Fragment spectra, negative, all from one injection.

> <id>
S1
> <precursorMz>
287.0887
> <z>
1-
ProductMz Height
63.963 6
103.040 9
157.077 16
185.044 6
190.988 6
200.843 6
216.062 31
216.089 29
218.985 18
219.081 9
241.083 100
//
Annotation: Best ion formula, uncertain: C11H15N2O7-. It comes off at 278 s. CE 40.

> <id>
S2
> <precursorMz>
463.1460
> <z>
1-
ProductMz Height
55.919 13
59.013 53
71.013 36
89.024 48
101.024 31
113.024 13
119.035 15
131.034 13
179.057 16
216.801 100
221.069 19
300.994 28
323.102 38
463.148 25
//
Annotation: Composition C19H27O13-; not identified further. It comes off at 277 s. CE 40.

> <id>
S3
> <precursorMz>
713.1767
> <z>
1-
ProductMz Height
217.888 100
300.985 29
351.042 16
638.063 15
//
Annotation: Best ion formula, uncertain: C25H38NaO22-. This ion alone may not settle the call. Some main peaks are unassigned, so the spectrum may be mixed. It comes off at 277 s. CE 40.

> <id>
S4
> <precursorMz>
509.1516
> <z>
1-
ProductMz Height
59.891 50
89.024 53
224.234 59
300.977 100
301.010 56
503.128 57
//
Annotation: Composition C20H29O15-; not identified further. A better scan would help confirm this. Some main peaks are unassigned, so the spectrum may be mixed. It comes off at 276 s. CE 40.

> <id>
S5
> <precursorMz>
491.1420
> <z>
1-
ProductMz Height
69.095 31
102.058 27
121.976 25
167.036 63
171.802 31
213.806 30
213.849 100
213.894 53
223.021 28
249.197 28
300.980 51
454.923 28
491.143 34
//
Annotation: Best ion formula, uncertain: C20H27O14-. A better scan would help confirm this. Some main peaks are unassigned, so the spectrum may be mixed. It comes off at 277 s. CE 40.

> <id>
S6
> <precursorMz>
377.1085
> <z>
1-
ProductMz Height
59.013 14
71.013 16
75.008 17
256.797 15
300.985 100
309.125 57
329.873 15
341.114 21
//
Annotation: Composition C15H21O11-; not identified further. A better scan would help confirm this. Some main peaks are unassigned, so the spectrum may be mixed. It comes off at 277 s. CE 40.

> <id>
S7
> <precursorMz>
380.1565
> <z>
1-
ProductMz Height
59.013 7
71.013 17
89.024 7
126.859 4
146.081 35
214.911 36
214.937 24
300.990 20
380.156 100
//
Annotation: Not annotated. It comes off at 277 s. CE 40.

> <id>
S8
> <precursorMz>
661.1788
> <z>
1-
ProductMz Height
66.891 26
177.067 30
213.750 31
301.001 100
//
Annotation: Best ion formula, uncertain: C25H38ClO18-. This ion alone may not settle the call. It comes off at 277 s. CE 40.

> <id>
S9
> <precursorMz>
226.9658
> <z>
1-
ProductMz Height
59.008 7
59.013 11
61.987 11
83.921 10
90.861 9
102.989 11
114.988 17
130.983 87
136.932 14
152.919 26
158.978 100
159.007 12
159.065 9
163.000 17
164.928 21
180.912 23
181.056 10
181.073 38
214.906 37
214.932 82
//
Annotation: Likely inorganic or metal-containing ion. The spectrum may be mixed. It comes off at 275 s. CE 40.

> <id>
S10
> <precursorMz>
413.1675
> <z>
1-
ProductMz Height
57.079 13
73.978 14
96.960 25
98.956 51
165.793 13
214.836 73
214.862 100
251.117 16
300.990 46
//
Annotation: Composition C16H29O12-; not identified further. A better scan would help confirm this. Some main peaks are unassigned, so the spectrum may be mixed. It comes off at 276 s. CE 40.

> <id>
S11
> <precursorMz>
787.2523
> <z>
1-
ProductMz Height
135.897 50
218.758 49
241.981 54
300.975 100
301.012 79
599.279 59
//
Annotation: Best ion formula, uncertain: C31H47O23-. A better scan would help confirm this. Some main peaks are unassigned, so the spectrum may be mixed. It comes off at 276 s. CE 40.

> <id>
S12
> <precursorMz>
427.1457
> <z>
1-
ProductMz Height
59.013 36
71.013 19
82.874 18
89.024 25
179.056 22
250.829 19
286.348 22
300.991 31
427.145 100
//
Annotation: Best ion formula, uncertain: C16H27O13-. It comes off at 276 s. CE 40.

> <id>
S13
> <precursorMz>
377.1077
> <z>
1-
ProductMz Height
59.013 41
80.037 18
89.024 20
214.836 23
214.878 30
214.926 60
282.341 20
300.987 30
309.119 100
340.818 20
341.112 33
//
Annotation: Composition C15H21O11-; not identified further. A better scan would help confirm this. The spectrum may be mixed. It comes off at 278 s. CE 40.

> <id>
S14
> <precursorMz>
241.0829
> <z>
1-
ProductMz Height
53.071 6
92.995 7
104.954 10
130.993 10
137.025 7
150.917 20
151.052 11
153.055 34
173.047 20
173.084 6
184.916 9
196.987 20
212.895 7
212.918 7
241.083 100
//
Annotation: Likely inorganic or metal-containing ion. A better scan would help confirm this. It comes off at 275 s. CE 40.

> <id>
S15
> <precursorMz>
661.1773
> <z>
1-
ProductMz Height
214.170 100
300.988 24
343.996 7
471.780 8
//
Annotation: Best ion formula, uncertain: C25H38ClO18-. This ion alone may not settle the call. Some main peaks are unassigned, so the spectrum may be mixed. It comes off at 278 s. CE 40.

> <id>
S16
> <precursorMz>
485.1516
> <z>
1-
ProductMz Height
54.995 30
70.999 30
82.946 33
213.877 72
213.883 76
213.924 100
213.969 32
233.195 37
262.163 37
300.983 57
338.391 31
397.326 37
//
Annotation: Composition C18H29O15-; not identified further. A better scan would help confirm this. Some main peaks are unassigned, so the spectrum may be mixed. It comes off at 275 s. CE 40.

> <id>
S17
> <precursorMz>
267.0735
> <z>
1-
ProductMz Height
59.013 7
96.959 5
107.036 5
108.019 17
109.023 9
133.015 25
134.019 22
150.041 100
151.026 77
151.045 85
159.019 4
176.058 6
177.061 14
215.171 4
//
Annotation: Best ion formula, uncertain: C10H11N4O5-. The spectrum may be mixed. It comes off at 277 s. CE 40.

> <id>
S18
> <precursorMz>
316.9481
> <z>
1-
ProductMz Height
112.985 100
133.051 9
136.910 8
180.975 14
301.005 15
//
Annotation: Likely inorganic or metal-containing ion. It comes off at 276 s. CE 40.

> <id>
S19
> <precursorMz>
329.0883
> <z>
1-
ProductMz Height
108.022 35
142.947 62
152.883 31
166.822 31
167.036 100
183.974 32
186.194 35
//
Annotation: Best ion formula, uncertain: C14H17O9-. Some main peaks are unassigned, so the spectrum may be mixed. It comes off at 276 s. CE 40.

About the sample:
Source: Triticum aestivum
MS platform: Thermo Q Exactive HF-X Orbitrap
Preparation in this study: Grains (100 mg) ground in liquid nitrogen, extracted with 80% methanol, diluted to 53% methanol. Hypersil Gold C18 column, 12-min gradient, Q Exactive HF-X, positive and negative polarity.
Method: negative polarity, C18
Material: grain
Strain: Zhoumai 22
Extract: 80% methanol
This injection: chromatography: Reversed phase; Thermo Hypersil GOLD C18 (100 x 2.1mm, 1.9um)
Title: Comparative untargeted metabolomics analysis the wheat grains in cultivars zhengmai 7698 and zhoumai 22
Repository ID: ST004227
